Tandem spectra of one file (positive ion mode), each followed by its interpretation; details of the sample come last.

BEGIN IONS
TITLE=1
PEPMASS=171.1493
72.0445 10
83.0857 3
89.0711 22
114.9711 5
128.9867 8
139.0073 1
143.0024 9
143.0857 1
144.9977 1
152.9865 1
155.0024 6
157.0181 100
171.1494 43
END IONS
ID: Ion formula probably C9H19N2O+. Some main peaks are unassigned, so the spectrum may be mixed. Elutes at 505 s.

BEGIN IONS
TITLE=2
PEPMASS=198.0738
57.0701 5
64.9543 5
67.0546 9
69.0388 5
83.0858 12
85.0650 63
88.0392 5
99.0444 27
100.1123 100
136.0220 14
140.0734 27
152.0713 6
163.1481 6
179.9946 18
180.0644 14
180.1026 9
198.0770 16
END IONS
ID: Ion formula probably C9H12NO4+. Elutes at 506 s.

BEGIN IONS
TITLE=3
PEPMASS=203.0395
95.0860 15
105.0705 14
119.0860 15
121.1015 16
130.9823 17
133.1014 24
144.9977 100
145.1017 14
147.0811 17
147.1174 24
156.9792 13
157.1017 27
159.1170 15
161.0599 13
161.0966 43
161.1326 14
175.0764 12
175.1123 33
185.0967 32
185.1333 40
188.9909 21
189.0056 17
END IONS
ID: Fragments with one fitting formula: 105.0705 C8H9+, 95.0860 C7H11+. Elutes at 506 s.

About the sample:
Acquired on: Q Exactive HF
Study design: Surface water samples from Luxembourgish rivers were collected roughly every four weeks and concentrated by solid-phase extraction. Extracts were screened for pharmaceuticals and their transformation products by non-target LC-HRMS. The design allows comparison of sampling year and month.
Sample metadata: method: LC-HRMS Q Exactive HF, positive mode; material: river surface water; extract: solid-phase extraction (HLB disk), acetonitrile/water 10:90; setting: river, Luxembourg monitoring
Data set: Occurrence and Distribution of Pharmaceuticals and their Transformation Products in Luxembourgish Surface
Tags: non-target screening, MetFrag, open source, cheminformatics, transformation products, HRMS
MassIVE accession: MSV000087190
